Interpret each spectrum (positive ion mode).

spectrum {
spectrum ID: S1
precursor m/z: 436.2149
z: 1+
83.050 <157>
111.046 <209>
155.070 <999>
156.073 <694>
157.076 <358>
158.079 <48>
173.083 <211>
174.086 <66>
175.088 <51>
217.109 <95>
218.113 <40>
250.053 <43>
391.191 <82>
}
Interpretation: Likely magnesium adduct ion: MgC16H34N3O9+. Retention 0.2 min.

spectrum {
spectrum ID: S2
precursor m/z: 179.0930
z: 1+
81.071 <56> = C6H9+ (loss of C2H2N4O)
83.087 <26>
88.023 <41>
95.062 <245> = C5H7N2+ (loss of C3H4N2O)
99.093 <29>
109.102 <32>
133.078 <39>
134.061 <33>
137.082 <999> = C6H9N4+ (loss of C2H2O)
138.087 <55>
161.072 <55>
161.084 <58>
179.094 <232> = C8H11N4O+ (precursor)
}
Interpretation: Likely formula C8H10N4O ([M+H]+, ion C8H11N4O+). Retention 0.1 min.

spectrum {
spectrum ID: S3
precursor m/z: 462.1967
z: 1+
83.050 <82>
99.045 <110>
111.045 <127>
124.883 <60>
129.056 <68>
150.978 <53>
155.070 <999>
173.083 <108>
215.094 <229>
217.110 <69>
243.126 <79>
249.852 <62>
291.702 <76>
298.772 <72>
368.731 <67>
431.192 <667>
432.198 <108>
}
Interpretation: Low-mass fragments fit 111.045 C6H7O2+, 99.045 C5H7O2+, 83.050 C5H7O+. Ranked ion formulas (unconfirmed): C20H32NO11+ (76% of fragment height). Retention 0.1 min.

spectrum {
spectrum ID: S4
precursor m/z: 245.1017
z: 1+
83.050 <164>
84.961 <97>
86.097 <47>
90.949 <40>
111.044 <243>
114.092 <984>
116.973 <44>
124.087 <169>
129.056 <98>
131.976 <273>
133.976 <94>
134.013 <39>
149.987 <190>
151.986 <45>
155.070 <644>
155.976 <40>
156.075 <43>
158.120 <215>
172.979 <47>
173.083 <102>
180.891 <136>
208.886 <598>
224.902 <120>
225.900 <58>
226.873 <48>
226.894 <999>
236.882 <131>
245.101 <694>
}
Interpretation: Ion formula probably C10H14N4NaO2+. This scan alone may not settle the call. Retention 0.2 min.

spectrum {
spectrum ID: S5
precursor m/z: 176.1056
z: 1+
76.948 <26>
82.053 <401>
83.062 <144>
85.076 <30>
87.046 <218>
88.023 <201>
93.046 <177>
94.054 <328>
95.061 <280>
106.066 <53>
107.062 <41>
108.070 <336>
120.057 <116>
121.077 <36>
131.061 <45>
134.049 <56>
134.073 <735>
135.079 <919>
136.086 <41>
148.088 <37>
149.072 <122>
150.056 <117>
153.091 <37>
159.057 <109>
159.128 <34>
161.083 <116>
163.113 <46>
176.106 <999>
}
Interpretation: Low-mass fragments fit 106.066 C7H8N+, 87.046 C4H7O2+, 83.062 C4H7N2+. Retention 0.1 min.

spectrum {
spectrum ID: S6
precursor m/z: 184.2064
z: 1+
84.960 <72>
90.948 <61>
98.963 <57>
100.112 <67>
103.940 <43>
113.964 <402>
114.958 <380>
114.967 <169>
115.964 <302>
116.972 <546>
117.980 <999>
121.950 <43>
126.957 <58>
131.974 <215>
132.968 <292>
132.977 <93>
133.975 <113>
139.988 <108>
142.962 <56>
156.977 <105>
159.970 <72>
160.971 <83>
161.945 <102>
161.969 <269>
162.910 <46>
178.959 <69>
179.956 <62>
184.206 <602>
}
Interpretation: Ion formula probably C12H26N+. This scan alone may not settle the call. Some main peaks are unassigned, so the spectrum may be mixed. Retention 0.2 min.

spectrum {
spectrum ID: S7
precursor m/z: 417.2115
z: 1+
101.061 <78> = C5H9O2+
111.046 <328> = C6H7O2+
129.056 <171> = C6H9O3+
155.070 <999>
156.075 <78>
173.083 <582>
183.103 <63> = C10H15O3+
217.107 <583> = C10H17O5+
289.039 <48>
345.156 <101> = C16H25O8+ (loss of C4H8O)
}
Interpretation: Likely formula C20H32O9 ([M+H]+, ion C20H33O9+). Retention 0.1 min.
Chance of each structure for C20H32O9 [M+H]+: O=C1CCCCC(=O)OCCOCCOC(=O)CCCCC(=O)OCCCCO1 (in silico) (0.12); CC1CCOC(=O)CCCCC(=O)OCCOCCOC(=O)CCCCC(=O)O1 (in silico) (0.03); something else (0.85)

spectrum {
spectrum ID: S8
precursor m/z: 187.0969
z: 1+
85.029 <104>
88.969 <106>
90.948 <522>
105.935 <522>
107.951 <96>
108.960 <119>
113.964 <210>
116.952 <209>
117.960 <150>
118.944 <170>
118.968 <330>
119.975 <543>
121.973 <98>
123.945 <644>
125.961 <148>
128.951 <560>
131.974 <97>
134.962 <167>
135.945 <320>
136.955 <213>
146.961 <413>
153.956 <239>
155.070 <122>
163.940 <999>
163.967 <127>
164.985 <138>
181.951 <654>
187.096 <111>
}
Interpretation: Likely inorganic or metal-containing ion. This scan alone may not settle the call. Retention 0.2 min.

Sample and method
Organism: Homo sapiens
Acquired on: Q Exactive
Study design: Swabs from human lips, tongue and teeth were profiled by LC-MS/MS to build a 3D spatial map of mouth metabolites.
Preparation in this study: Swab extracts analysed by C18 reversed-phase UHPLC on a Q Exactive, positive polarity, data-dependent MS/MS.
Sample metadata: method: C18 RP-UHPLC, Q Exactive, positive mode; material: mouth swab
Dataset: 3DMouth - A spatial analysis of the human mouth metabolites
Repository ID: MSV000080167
